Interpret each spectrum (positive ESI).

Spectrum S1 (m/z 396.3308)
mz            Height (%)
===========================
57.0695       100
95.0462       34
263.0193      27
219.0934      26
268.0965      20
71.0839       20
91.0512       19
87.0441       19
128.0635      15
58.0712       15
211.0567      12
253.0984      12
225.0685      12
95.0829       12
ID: Best ion formula, uncertain: C20H46NO6+. A better scan would help confirm this. Much of the strong signal is not assigned to this ion. Elutes at 2.4 min.

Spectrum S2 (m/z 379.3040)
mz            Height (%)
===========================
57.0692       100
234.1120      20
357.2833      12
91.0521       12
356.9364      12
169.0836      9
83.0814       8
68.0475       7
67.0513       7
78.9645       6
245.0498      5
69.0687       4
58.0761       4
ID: Low-mass fragments fit 57.0692 C4H9+. Candidate ion formulas, none certain: C20H43O6+ 0.14. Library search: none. Elutes at 2.4 min.

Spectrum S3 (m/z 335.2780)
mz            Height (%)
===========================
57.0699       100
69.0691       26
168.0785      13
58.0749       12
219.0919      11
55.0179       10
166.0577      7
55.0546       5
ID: Ion C18H39O5+, likely [M+H]+ of C18H38O5; structure open. Likely class: Organooxygen compounds. A better scan would help confirm this. (p = 0.92). Elutes at 2.4 min.
Possible structures for C18H38O5 [M+H]+ (probability): 2-[2-[2-(2-decoxyethoxy)ethoxy]ethoxy]ethanol, CCCCCCCCCCOCCOCCOCCOCCO, p=0.42; 2-[2-[2-[2-(3-methylnonoxy)ethoxy]ethoxy]ethoxy]ethanol, CCCCCCC(C)CCOCCOCCOCCOCCO, p=0.05; not listed, p=0.53

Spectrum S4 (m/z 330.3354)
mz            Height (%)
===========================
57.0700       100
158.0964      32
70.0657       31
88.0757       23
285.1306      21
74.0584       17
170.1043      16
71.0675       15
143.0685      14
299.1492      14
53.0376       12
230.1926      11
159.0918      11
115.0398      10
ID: Assigned ions: 88.0757 C4H10NO+, 74.0584 C3H8NO+, 70.0657 C4H8N+, 57.0700 C4H9+, 53.0376 C4H5+. Ion C20H44NO2+, likely [M+H]+ of C20H43NO2; structure open. (p = 0.82). Elutes at 2.5 min.
Possible structures (probability): 2-[hexadecyl(2-hydroxyethyl)amino]ethanol, CCCCCCCCCCCCCCCCN(CCO)CCO as [M+H]+, p=0.20; eicosanoate, CCCCCCCCCCCCCCCCCCCC(=O)O as [M+NH4]+, p=0.08; not listed, p=0.72

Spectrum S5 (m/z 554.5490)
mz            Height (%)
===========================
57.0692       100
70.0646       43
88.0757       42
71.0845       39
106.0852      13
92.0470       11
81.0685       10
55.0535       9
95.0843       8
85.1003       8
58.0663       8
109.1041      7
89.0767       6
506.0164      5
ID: Fragment formulas: 95.0843 C7H11+, 85.1003 C6H13+, 81.0685 C6H9+, 71.0845 C5H11+, 57.0692 C4H9+, 55.0535 C4H7+. Best ion formula, uncertain: C35H72NO3+. (p = 0.88). Elutes at 2.5 min.

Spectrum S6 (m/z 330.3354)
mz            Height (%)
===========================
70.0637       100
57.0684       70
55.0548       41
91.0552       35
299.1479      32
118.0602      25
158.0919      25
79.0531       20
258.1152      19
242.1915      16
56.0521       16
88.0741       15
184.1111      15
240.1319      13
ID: Best ion formula, uncertain: C20H44NO2+. Elutes at 2.5 min.

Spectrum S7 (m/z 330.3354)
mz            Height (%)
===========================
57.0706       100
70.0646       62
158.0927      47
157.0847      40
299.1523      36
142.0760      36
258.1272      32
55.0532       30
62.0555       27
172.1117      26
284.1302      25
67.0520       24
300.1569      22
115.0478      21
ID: Assigned ions: 57.0706 C4H9+, 55.0532 C4H7+. Best ion formula, uncertain: C20H44NO2+. Much of the strong signal is not assigned to this ion. Elutes at 2.5 min.

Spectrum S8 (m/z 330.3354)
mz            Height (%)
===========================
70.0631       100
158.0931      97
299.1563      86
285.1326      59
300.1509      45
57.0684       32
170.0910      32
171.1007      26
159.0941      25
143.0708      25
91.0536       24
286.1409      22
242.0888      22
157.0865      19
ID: Ion formula C20H44NO2+; adduct and structure open. A better scan would help confirm this. Much of the strong signal is not assigned to this ion. Elutes at 2.5 min.

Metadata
Organism: Antarctic bacteria
MS platform: Agilent QTOF
Sample metadata: treatment: sodium nitroprusside (SNP); medium: M2
Data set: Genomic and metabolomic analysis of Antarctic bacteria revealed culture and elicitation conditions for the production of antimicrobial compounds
Keywords: Metabolome, Antarctic, Bacteria
Accession: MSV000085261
